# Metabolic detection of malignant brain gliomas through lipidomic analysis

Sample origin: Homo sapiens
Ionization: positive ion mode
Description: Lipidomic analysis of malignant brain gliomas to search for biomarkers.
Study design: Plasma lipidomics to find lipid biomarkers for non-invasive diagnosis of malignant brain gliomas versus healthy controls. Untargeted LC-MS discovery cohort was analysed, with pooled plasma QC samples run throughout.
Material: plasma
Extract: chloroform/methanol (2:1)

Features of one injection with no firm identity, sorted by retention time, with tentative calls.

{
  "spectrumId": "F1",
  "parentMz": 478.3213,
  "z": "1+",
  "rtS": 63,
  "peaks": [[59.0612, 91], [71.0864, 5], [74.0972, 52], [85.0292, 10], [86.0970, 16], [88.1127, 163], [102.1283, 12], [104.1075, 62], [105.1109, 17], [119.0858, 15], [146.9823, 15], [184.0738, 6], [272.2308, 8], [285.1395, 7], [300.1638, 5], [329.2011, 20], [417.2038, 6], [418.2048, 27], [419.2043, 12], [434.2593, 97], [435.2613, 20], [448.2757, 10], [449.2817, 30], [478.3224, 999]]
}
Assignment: C33H40N3+; most likely C33H39N3 as [M+H]+. No structure assigned. Likely class: Benzene and substituted derivatives.
Ranked candidates: 49% CCN=C1C=CC(=C(c2ccc(N(CC)CC)cc2)c2ccc(N(CC)CC)cc2)c2ccccc21 as [M+H]+; 11% cascade blue, CCNc1cc(C(=C2C=CC(=[N+](CC)CC)C=C2)c2ccc(N(CC)CC)cc2)cc2ccccc12 as [M]+; 40% not listed
Fragment ions: m/z 59.0612 C2H7N2+; m/z 74.0972 C4H12N+; m/z 86.0970 C5H12N+; m/z 88.1127 C5H14N+; m/z 102.1283 C6H16N+; m/z 119.0858 C9H11+; m/z 285.1395 C20H17N2+; m/z 329.2011 C23H25N2+; m/z 434.2593 C30H32N3+ (C3H8 lost); m/z 448.2757 C31H34N3+ (C2H6 lost); m/z 449.2817 C31H35N3+•; m/z 478.3224 C33H40N3+ (precursor)

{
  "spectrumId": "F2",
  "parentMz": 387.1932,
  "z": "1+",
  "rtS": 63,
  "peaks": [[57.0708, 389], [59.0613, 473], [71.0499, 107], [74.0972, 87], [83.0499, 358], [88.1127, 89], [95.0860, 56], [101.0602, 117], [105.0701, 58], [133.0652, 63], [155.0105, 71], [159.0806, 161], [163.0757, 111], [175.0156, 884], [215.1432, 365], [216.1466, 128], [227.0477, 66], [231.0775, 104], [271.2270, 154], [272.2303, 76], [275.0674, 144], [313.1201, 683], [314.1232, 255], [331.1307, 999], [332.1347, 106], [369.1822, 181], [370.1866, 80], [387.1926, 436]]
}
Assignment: C19H32O6P+; most likely C19H31O6P as [M+H]+. No structure assigned.
Fragment ions: m/z 57.0708 C4H9+; m/z 71.0499 C4H7O+; m/z 83.0499 C5H7O+; m/z 95.0860 C7H11+; m/z 101.0602 C5H9O2+; m/z 105.0701 C8H9+; m/z 133.0652 C9H9O+; m/z 155.0105 C3H8O5P+; m/z 159.0806 C11H11O+; m/z 163.0757 C10H11O2+; m/z 175.0156 C6H8O4P+; m/z 215.1432 C15H19O+; m/z 227.0477 C10H12O4P+; m/z 271.2270 C16H31O3+; m/z 275.0674 C11H16O6P+; m/z 313.1201 C15H22O5P+ (C4H10O lost); m/z 331.1307 C15H24O6P+ (C4H8 lost); m/z 369.1822 C19H30O5P+ (H2O lost); m/z 387.1926 C19H32O6P+ (precursor)

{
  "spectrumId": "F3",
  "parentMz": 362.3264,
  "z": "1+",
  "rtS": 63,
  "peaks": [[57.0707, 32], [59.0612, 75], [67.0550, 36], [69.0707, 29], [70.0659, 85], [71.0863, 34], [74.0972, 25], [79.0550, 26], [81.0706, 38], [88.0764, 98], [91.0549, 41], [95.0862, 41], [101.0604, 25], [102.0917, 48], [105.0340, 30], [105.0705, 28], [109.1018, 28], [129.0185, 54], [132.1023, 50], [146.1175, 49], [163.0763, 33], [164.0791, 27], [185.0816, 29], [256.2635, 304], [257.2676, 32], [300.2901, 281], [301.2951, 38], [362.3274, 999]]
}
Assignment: [M+H]+ of C20H43NO4; a weak lead is CCCCCCCCCCCCN(CCOCCO)CCOCCO or something close to it. Likely class: Organonitrogen compounds.
Ranked candidates for C20H43NO4 [M+H]+: 51% CCCCCCCCCCCCN(CCOCCO)CCOCCO; 49% not listed
Fragment ions: m/z 57.0707 C4H9+; m/z 67.0550 C5H7+; m/z 69.0707 C5H9+; m/z 70.0659 C4H8N+; m/z 71.0863 C5H11+; m/z 74.0972 C4H12N+; m/z 79.0550 C6H7+; m/z 81.0706 C6H9+; m/z 88.0764 C4H10NO+; m/z 91.0549 C7H7+; m/z 95.0862 C7H11+; m/z 101.0604 C5H9O2+; m/z 102.0917 C5H12NO+; m/z 105.0705 C8H9+; m/z 109.1018 C8H13+; m/z 132.1023 C6H14NO2+; m/z 146.1175 C7H16NO2+; m/z 256.2635 C16H34NO+; m/z 300.2901 C18H38NO2+ (C2H6O2 lost); m/z 362.3274 C20H44NO4+ (precursor)
